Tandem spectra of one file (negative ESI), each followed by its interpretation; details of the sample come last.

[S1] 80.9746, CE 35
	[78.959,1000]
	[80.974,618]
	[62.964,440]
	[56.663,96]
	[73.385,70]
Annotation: Ion formula H2O3P-; adduct and structure open. May be an in-source fragment. RT 2.3 min.

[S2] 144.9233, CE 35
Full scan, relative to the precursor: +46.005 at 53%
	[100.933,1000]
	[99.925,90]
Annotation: Likely inorganic or metal-containing ion. (p = 0.80). RT 2.4 min.

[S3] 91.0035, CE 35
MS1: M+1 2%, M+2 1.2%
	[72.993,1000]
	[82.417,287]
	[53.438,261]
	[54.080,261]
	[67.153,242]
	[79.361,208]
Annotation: Best ion formula, uncertain: C2H3O4-. A better scan would help confirm this. Much of the strong signal is not assigned to this ion. RT 2.4 min.

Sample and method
Species: Homo sapiens
Mass spectrometer: Thermo Fusion Tribrid Orbitrap
Treatment: after FMT-AID
Clinical group: ulcerative colitis
Material: colon biopsy
Sample: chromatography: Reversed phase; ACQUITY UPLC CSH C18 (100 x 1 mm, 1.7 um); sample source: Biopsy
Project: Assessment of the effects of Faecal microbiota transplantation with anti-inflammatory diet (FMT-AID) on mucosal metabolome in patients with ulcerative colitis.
